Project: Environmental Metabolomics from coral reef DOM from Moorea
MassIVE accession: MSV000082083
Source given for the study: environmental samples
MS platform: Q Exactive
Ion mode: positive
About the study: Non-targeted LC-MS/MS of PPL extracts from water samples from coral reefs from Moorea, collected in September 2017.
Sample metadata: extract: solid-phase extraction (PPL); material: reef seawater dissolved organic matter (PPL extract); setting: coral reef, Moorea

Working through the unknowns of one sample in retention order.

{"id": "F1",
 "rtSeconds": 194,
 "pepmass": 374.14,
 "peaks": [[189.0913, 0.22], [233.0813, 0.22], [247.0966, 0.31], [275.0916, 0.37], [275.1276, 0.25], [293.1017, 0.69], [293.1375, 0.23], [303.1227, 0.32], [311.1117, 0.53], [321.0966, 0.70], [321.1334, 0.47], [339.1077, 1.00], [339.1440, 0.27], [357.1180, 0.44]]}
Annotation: Likely calcium adduct ion: CaC16H29NO4Cl+. (p = 0.71)

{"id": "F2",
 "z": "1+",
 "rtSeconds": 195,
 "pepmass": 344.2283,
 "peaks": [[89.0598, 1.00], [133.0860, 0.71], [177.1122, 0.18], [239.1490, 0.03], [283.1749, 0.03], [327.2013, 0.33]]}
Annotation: By mass alone: 133.0860 C6H13O3+, 89.0598 C4H9O2+. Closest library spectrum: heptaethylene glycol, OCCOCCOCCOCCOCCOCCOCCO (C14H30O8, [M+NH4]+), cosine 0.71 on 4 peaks; too weak to name it.

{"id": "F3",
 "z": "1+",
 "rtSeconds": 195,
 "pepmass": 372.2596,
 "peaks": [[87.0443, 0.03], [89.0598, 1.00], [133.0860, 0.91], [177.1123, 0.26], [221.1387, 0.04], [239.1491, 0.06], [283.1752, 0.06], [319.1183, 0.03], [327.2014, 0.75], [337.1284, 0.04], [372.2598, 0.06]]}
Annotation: By mass alone: 133.0860 C6H13O3+, 89.0598 C4H9O2+.

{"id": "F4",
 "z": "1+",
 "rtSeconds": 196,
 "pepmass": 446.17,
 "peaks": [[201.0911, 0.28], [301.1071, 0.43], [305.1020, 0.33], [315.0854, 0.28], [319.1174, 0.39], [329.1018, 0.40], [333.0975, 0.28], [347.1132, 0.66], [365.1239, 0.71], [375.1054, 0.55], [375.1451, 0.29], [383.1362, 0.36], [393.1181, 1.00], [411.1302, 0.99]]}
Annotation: Unassigned.

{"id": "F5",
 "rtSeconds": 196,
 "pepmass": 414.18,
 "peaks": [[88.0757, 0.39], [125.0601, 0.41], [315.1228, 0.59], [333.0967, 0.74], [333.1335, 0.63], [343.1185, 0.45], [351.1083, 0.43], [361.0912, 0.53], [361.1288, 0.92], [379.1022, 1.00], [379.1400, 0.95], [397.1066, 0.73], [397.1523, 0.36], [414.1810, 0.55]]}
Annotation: Likely metal adduct ion. (p = 0.75)

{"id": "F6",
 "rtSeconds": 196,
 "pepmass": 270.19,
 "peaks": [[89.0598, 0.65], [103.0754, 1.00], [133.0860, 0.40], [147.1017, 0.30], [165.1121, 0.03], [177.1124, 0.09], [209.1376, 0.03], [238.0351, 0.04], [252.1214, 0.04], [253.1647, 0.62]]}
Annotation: No annotation.

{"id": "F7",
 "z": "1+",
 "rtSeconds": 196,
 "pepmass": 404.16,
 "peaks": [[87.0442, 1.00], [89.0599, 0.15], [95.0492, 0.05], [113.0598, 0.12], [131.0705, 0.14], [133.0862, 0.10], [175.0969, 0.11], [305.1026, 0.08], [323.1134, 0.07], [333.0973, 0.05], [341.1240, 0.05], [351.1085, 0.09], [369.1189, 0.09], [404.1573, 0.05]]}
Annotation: Likely metal adduct ion. This scan alone may not settle the call. (p = 0.71)

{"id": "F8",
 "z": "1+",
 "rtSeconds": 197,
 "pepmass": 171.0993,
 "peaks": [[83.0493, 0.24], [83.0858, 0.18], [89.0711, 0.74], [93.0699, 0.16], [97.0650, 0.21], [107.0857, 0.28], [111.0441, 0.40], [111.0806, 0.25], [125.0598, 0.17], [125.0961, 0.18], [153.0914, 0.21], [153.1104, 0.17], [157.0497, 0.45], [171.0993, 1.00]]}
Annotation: By mass alone: 125.0598 C7H9O2+, 111.0441 C6H7O2+, 97.0650 C6H9O+.

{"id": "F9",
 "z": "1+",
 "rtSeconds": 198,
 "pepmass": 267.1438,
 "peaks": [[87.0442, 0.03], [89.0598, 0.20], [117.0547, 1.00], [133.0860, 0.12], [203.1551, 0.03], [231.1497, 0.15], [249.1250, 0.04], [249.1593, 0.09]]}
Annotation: By mass alone: 133.0860 C6H13O3+, 117.0547 C5H9O3+, 89.0598 C4H9O2+.

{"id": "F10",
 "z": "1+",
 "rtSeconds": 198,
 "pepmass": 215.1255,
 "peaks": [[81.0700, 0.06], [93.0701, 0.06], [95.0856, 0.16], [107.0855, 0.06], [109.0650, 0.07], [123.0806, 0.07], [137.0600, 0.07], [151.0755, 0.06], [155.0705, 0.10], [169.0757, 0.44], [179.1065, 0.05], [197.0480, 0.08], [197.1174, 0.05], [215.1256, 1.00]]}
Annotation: By mass alone: 155.0705 C8H11O3+.

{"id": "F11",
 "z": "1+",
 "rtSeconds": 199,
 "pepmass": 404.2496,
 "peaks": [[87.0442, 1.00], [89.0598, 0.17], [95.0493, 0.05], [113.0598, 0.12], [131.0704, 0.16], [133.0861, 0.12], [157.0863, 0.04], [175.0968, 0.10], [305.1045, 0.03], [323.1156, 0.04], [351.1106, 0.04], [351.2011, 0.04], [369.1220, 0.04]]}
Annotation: By mass alone: 133.0861 C6H13O3+, 131.0704 C6H11O3+, 113.0598 C6H9O2+, 89.0598 C4H9O2+, 87.0442 C4H7O2+.

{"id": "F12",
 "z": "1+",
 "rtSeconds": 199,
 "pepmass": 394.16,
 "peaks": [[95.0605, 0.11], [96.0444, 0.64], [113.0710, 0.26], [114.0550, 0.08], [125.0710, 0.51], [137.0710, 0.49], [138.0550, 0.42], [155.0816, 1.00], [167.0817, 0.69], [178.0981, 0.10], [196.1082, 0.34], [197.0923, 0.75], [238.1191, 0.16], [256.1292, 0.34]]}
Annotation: By mass alone: 167.0817 C8H11N2O2+, 155.0816 C7H11N2O2+, 137.0710 C7H9N2O+, 125.0710 C6H9N2O+, 96.0444 C5H6NO+.

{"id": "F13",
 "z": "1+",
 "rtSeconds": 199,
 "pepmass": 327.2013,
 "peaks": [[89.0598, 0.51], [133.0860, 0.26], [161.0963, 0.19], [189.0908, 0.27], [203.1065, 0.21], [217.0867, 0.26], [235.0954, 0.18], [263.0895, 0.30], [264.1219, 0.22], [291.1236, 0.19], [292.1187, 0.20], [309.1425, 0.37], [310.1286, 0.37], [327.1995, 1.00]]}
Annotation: By mass alone: 133.0860 C6H13O3+, 89.0598 C4H9O2+.

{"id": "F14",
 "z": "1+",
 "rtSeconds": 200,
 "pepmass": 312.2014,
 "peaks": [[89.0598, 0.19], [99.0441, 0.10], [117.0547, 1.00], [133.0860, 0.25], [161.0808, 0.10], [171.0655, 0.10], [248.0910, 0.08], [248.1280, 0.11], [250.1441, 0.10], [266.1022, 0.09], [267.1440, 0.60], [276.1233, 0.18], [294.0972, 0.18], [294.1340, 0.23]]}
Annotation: By mass alone: 133.0860 C6H13O3+, 99.0441 C5H7O2+, 89.0598 C4H9O2+.

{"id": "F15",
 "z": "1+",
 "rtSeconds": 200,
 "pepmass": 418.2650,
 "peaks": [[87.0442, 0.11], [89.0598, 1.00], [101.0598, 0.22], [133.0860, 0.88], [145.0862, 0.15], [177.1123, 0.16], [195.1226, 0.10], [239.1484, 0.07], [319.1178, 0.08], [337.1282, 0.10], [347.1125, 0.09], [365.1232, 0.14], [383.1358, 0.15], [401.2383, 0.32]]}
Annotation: By mass alone: 145.0862 C7H13O3+, 133.0860 C6H13O3+, 101.0598 C5H9O2+, 89.0598 C4H9O2+, 87.0442 C4H7O2+.

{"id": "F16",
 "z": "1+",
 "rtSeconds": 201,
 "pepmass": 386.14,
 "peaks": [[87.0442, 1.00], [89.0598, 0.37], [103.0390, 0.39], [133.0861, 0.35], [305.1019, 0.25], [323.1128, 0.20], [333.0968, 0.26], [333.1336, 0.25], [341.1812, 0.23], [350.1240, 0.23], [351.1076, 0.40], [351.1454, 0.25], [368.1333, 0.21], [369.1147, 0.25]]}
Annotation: Likely metal adduct ion. (p = 0.58)

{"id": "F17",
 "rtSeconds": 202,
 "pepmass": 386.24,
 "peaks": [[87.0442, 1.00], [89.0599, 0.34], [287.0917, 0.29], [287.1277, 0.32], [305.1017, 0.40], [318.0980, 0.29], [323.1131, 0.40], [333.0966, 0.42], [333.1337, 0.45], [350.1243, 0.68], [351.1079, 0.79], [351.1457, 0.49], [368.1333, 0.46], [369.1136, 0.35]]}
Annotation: By mass alone: 89.0599 C4H9O2+, 87.0442 C4H7O2+.

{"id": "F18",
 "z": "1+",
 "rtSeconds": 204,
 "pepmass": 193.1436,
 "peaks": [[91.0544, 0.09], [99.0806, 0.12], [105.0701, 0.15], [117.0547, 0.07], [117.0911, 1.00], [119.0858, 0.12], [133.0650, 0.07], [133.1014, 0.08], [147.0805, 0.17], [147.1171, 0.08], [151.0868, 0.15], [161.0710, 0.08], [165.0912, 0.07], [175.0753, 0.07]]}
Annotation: By mass alone: 117.0911 C6H13O2+.

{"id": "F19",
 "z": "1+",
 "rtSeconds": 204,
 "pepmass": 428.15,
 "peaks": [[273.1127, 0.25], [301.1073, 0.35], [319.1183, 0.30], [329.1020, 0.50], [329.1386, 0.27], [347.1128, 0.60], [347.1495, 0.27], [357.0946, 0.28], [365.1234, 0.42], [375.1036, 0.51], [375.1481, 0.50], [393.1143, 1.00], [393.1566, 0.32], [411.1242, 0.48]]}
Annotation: No annotation.

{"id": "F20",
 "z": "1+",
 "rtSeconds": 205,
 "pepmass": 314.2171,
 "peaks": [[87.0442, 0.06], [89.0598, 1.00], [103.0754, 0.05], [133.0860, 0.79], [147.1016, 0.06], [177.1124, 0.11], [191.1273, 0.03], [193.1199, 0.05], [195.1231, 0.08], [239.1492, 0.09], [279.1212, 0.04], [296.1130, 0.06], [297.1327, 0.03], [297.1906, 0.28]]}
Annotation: By mass alone: 103.0754 C5H11O2+, 89.0598 C4H9O2+, 87.0442 C4H7O2+.

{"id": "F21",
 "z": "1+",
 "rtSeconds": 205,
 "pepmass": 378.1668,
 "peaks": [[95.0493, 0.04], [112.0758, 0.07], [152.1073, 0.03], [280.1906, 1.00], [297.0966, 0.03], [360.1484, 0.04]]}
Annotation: By mass alone: 112.0758 C6H10NO+.

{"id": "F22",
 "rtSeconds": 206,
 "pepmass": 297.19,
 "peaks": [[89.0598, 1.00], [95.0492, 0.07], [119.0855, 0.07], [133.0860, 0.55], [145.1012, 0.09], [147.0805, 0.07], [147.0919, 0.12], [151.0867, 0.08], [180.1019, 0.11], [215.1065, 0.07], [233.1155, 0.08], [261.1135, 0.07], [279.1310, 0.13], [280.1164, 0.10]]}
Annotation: By mass alone: 133.0860 C6H13O3+, 119.0855 C9H11+, 95.0492 C6H7O+, 89.0598 C4H9O2+.

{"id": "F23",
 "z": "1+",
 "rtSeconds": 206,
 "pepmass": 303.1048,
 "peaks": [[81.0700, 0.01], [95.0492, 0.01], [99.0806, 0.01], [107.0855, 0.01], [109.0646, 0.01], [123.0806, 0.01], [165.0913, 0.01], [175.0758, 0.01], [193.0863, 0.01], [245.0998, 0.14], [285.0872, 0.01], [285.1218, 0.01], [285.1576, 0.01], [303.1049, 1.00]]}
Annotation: By mass alone: 123.0806 C8H11O+, 109.0646 C7H9O+, 99.0806 C6H11O+, 95.0492 C6H7O+, 81.0700 C6H9+.

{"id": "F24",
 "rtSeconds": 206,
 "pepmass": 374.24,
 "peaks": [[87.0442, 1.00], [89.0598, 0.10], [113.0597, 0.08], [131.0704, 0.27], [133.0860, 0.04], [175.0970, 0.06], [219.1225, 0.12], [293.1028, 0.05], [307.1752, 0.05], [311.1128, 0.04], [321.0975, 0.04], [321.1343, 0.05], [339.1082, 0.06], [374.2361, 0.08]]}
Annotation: By mass alone: 131.0704 C6H11O3+, 113.0597 C6H9O2+, 89.0598 C4H9O2+, 87.0442 C4H7O2+.

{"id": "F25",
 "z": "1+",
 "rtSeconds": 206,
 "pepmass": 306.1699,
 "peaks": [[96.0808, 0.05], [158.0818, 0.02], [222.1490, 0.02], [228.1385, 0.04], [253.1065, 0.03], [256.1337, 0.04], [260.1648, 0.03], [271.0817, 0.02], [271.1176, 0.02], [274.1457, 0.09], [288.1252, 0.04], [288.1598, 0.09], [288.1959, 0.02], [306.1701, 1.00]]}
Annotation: By mass alone: 158.0818 C7H12NO3+, 96.0808 C6H10N+.

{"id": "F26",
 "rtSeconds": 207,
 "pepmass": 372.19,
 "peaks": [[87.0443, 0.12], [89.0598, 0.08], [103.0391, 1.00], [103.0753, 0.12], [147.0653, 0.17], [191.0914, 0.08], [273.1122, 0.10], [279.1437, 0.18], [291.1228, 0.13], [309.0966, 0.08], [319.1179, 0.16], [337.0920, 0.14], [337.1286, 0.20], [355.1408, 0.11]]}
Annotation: By mass alone: 147.0653 C6H11O4+, 103.0753 C5H11O2+, 103.0391 C4H7O3+, 89.0598 C4H9O2+, 87.0443 C4H7O2+.

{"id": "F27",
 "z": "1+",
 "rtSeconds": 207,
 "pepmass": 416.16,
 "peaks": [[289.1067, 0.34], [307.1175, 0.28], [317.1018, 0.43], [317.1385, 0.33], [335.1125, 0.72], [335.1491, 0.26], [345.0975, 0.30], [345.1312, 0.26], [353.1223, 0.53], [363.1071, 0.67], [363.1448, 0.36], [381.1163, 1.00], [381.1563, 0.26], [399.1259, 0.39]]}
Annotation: No annotation.

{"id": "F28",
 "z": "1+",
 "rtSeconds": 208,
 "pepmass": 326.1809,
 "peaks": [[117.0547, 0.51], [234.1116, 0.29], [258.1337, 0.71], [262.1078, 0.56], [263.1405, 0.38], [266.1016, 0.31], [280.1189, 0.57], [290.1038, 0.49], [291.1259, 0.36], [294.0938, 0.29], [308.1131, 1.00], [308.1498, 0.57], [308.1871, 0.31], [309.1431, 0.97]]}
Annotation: By mass alone: 117.0547 C5H9O3+.

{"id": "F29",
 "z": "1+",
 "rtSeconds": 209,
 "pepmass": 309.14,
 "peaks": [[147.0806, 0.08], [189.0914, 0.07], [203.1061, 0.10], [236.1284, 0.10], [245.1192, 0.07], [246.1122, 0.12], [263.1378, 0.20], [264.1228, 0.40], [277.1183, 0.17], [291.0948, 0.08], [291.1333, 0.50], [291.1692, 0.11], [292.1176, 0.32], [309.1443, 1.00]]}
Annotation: Likely calcium adduct ion: CaC10H27N3O3S+. (p = 0.53)
